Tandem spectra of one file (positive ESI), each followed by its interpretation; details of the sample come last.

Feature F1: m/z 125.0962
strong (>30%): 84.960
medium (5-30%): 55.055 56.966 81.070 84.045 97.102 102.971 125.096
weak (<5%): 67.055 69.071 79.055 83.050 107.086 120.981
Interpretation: C8H13O+; most likely C8H12O as [M+H]+. No structure assigned. Some main peaks are unassigned, so the spectrum may be mixed. Eluted at 184 s.

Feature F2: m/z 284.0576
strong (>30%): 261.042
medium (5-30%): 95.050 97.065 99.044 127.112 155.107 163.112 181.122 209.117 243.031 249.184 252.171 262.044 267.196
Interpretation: Fragments with one fitting formula: 99.044 C5H7O2+, 97.065 C6H9O+, 95.050 C6H7O+. Eluted at 184 s.

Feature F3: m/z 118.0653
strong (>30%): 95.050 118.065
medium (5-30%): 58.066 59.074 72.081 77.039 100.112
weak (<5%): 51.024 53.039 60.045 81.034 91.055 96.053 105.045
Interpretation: Composition C8H8N+; not identified further. Eluted at 192 s.

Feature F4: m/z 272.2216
strong (>30%): 95.086 [C7H11+] 155.107 [C9H15O2+] 233.078
medium (5-30%): 74.061 [C3H8NO+] 74.097 [C4H12N+] 91.888 97.065 [C6H9O+] 107.086 [C8H11+] 109.102 [C8H13+] 119.086 [C9H11+] 120.066 [C4H10NO3+] 137.096 [C9H13O+] 151.112 256.154
Interpretation: C15H30NO3+; most likely C15H29NO3 as [M+H]+. No structure assigned. Eluted at 194 s.

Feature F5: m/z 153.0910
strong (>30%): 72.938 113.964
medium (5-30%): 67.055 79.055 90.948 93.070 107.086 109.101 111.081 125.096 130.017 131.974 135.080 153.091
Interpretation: C9H13O2+; most likely C9H12O2 as [M+H]+. No structure assigned. Eluted at 183 s.

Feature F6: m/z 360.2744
strong (>30%): 59.050 [C3H7O+] 99.045 [C5H7O2+] 125.096 [C8H13O+] 127.076 [C7H11O2+] 143.107 [C8H15O2+] 279.196 [C17H27O3+ (C2H11NO2 lost)]
medium (5-30%): 93.070 [C7H9+] 107.086 [C8H11+] 109.065 [C7H9O+] 133.101 [C10H13+] 161.132 [C12H17+] 261.185 [C17H25O2+ (C2H13NO3 lost)] 291.196 297.206 [C17H29O4+ (C2H9NO lost)]
Interpretation: C19H38NO5+; most likely C19H34O5 as [M+NH4]+. No structure assigned. Eluted at 188 s.

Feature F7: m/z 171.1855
strong (>30%): 67.055 [C5H7+] 100.112 [C6H14N+ (C4H9N lost)] 109.101 142.146
medium (5-30%): 72.081 [C4H10N+ (C6H13N lost)] 83.086 [C6H11+ (C4H12N2 lost)] 95.086 101.116 113.108 [C6H13N2+ (C4H10 lost)] 119.086 130.966 148.977 155.107 171.185 [C10H23N2+ precursor]
Interpretation: C10H23N2+; most likely C10H22N2 as [M+H]+. No structure assigned. Eluted at 186 s.

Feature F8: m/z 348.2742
strong (>30%): 59.050 [C3H7O+] 81.071 [C6H9+] 99.044 [C5H7O2+] 111.081 [C7H11O+] 125.096 [C8H13O+] 143.107 [C8H15O2+] 181.122 [C11H17O2+] 249.185 267.196 [C16H27O3+ (C2H11NO2 lost)] 285.206 [C16H29O4+ (C2H9NO lost)]
medium (5-30%): 107.086 [C8H11+] 163.112 [C11H15O+] 173.132 [C13H17+] 303.216
Interpretation: Ion formula probably C18H38NO5+. Eluted at 188 s.

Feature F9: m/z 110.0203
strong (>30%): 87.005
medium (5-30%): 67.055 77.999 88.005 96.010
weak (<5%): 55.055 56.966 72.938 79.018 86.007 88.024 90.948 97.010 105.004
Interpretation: Probably not a sample metabolite as such: magnesium adduct ion, MgC2H4N3O+. A better scan would help confirm this. Eluted at 194 s.

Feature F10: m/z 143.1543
strong (>30%): 84.960 100.112 [C6H14N+ (C2H5N lost)] 114.115
medium (5-30%): 55.055 [C4H7+ (C4H12N2 lost)] 72.081 [C4H10N+ (C4H9N lost)] 79.018 83.086 [C6H11+ (C2H8N2 lost)] 85.077 [C4H9N2+ (C4H10 lost)] 88.024 97.102 [C7H13+ (CH6N2 lost)] 120.024 121.966 125.096 143.154 [C8H19N2+ precursor]
Interpretation: C8H19N2+; most likely C8H18N2 as [M+H]+. No structure assigned. Eluted at 196 s.

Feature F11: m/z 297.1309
strong (>30%): 74.097 236.162 297.130 [C13H22NaO6+ precursor]
medium (5-30%): 81.071 [C6H9+] 95.086 [C7H11+] 107.086 [C8H11+] 109.065 [C7H9O+] 111.081 [C7H11O+] 125.060 [C7H9O2+] 127.112 [C8H15O+] 155.106 [C9H15O2+] 159.117 [C12H15+] 195.102 [C11H15O3+] 237.166
Interpretation: Composition C13H22NaO6+; not identified further. This ion alone may not settle the call. Eluted at 183 s.

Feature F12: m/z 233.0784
strong (>30%): 233.078 [C11H14NaO4+ precursor]
medium (5-30%): 97.065 [C6H9O+] 123.081 [C8H11O+] 193.930
weak (<5%): 90.903 93.070 [C7H9+] 95.086 [C7H11+] 105.070 [C8H9+] 128.028 137.049 137.096 [C9H13O+ (C2HNaO3 lost)] 164.930 175.112 211.941
Interpretation: C11H14NaO4+; most likely C11H14O4 as [M+Na]+. No structure assigned. A better scan would help confirm this. Eluted at 195 s.

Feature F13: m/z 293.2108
strong (>30%): 81.070 [C6H9+] 95.086 [C7H11+] 99.044 [C5H7O2+] 107.086 [C8H11+] 109.101 [C8H13+] 121.101 [C9H13+] 123.081 [C8H11O+] 125.096 [C8H13O+] 139.112 [C9H15O+] 197.012 203.128 241.143 259.154 267.053
Interpretation: Composition C18H29O3+; not identified further. Eluted at 193 s.

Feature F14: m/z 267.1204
strong (>30%): 267.120 [C12H20NaO5+ precursor]
medium (5-30%): 69.034 [C4H5O+] 71.050 [C4H7O+] 99.044 [C5H7O2+] 107.086 [C8H11+] 109.065 [C7H9O+] 119.086 [C9H11+] 135.081 [C9H11O+] 189.127 209.117 [C12H17O3+ (H3NaO2 lost)] 231.138 249.148
weak (<5%): 145.101 [C11H13+] 149.096 [C10H13O+]
Interpretation: Ion formula probably C12H20NaO5+. Eluted at 186 s.

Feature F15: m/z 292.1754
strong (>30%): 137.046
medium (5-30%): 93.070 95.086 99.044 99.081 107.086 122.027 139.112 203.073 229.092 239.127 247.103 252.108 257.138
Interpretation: Losses from the precursor: H2O + NH3 to 257.138. Fragments with one fitting formula: 139.112 C9H15O+, 137.046 C5H5N4O+, 99.081 C6H11O+, 99.044 C5H7O2+, 95.086 C7H11+. Eluted at 182 s.

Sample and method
Source: Homo sapiens
MS platform: Q Exactive
Study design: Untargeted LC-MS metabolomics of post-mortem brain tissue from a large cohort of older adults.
Sample metadata: material: brain tissue
Dataset: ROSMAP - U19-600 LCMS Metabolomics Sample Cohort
